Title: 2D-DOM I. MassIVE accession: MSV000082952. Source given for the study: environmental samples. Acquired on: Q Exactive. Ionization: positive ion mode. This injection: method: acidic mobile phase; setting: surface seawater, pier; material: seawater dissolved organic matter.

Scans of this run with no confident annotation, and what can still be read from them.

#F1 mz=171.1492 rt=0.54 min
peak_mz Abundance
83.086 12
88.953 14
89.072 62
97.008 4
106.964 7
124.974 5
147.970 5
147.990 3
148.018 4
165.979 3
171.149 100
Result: Likely formula C9H18N2O ([M+H]+, ion C9H19N2O+).
Peaks:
  83.086: C6H11+ loss of C3H8N2O
  89.072: C3H9N2O+ loss of C6H10
  171.149: C9H19N2O+ (precursor)

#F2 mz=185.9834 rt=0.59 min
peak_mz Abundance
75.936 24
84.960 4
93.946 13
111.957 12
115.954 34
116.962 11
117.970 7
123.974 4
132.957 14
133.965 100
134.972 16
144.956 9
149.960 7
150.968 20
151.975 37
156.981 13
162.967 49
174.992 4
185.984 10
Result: Reads as inorganic or metal-containing ion.

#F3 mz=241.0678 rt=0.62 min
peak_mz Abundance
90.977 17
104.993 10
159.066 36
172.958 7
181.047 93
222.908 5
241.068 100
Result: [M+Na]+ of C9H14O6; a weak lead is triacetin, CC(=O)OCC(COC(C)=O)OC(C)=O or something close to it. This scan alone may not settle the call.
Peaks:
  159.066: C7H11O4+ loss of C2H3NaO2
  181.047: C7H10NaO4+ loss of C2H4O2
  241.068: C9H14NaO6+ (precursor)
Structure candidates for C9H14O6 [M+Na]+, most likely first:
  0.44 triacetin, CC(=O)OCC(COC(C)=O)OC(C)=O
  0.05 dimethyl 3-acetyloxypentanedioate, COC(=O)CC(CC(=O)OC)OC(C)=O
  0.03 4,5-diacetyloxypentanoic acid, CC(=O)OCC(CCC(=O)O)OC(C)=O
  0.48 other

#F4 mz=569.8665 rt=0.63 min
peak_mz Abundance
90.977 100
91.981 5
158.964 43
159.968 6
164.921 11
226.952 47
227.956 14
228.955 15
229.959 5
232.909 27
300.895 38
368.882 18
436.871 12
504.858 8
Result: Reads as inorganic or metal-containing ion.

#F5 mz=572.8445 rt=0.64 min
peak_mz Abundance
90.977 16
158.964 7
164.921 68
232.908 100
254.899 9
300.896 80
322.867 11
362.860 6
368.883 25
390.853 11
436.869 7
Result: Reads as inorganic or metal-containing ion.

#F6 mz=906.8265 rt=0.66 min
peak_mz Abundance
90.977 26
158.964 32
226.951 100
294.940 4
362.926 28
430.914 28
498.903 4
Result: Likely salt cluster ion: C13H13O26Na14+.

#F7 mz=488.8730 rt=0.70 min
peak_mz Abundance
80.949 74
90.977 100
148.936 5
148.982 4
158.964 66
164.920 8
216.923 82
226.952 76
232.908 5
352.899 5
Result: Reads as inorganic or metal-containing ion.

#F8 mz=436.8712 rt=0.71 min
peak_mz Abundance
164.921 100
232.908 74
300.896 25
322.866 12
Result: Reads as inorganic or metal-containing ion.

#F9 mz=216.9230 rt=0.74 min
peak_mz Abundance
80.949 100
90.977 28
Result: Reads as inorganic or metal-containing ion.

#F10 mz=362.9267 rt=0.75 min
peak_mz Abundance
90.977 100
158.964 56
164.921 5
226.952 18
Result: Likely salt cluster ion: C5H5O10Na6+.

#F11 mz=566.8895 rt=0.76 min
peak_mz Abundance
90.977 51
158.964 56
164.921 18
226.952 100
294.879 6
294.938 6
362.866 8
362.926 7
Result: Reads as inorganic or metal-containing ion.

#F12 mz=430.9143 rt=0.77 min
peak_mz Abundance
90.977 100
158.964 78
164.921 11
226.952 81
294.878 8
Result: Likely salt cluster ion: C6H6O12Na7+.

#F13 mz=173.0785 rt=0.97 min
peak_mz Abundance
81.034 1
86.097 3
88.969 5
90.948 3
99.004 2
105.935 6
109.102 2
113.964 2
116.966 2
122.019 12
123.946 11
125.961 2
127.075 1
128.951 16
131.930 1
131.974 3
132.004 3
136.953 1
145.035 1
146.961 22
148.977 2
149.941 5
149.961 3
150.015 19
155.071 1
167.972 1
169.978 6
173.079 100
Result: Not annotated.

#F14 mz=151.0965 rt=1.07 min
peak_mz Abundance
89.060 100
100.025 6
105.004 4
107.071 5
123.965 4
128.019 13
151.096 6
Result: Likely Triethylene glycol, OCCOCCOCCO (C6H14O4, [M+H]+). Likely class: Organooxygen compounds.
Peaks:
  89.060: C4H9O2+ (*CCOCCO)
  107.071: C4H11O3+ loss of C2H4O
  151.096: C6H15O4+ (precursor)
Structure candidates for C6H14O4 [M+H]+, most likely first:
  0.79 Triethylene glycol, OCCOCCOCCO
  0.21 other

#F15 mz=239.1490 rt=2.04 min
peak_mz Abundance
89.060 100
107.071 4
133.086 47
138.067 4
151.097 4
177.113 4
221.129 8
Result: Likely pentaethylene glycol, OCCOCCOCCOCCOCCO (C10H22O6, [M+H]+). Likely class: Organooxygen compounds.
Peaks:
  89.060: C4H9O2+ (*CCOCCO)
  107.071: C4H11O3+ (*OCCOCCO)
  133.086: C6H13O3+ (*CCOCCOCCO)
  151.097: C6H15O4+ (*OCCOCCOCCO)
  177.113: C8H17O4+ (*CCOCCOCCOCCO)
Structure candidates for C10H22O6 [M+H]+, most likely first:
  0.82 pentaethylene glycol, OCCOCCOCCOCCOCCO
  0.18 other

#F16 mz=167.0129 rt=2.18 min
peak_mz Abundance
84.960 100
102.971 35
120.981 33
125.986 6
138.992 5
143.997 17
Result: Reads as inorganic or metal-containing ion.

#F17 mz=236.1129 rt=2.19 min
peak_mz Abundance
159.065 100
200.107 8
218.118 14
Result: Likely triacetin, CC(=O)OCC(COC(C)=O)OC(C)=O (C9H14O6, [M+NH4]+).
Peaks:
  159.065: C7H11O4+ loss of C2H7NO2
Structure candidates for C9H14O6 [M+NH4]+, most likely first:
  0.80 triacetin, CC(=O)OCC(COC(C)=O)OC(C)=O
  0.04 1,1-diacetyloxypropan-2-yl acetate, CC(=O)OC(C)C(OC(C)=O)OC(C)=O
  0.16 other

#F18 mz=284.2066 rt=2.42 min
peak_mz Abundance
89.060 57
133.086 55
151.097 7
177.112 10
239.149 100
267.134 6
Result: Tentatively 3,6,9,12,15-Pentaoxaheptadecan-1-ol, CCOCCOCCOCCOCCOCCO (C12H26O6, [M+NH4]+). Likely class: Organooxygen compounds.
Peaks:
  89.060: C4H9O2+ loss of C8H21NO4
  133.086: C6H13O3+ loss of C6H17NO3
  151.097: C6H15O4+ loss of C6H15NO2
  239.149: C10H23O6+ loss of C2H7N
Structure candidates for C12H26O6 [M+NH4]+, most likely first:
  0.54 3,6,9,12,15-Pentaoxaheptadecan-1-ol, CCOCCOCCOCCOCCOCCO
  0.46 other

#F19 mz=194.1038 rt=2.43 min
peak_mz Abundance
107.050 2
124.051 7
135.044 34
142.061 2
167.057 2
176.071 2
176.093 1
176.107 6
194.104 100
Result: Best ion formula, uncertain: C8H12N5O+. This scan alone may not settle the call.
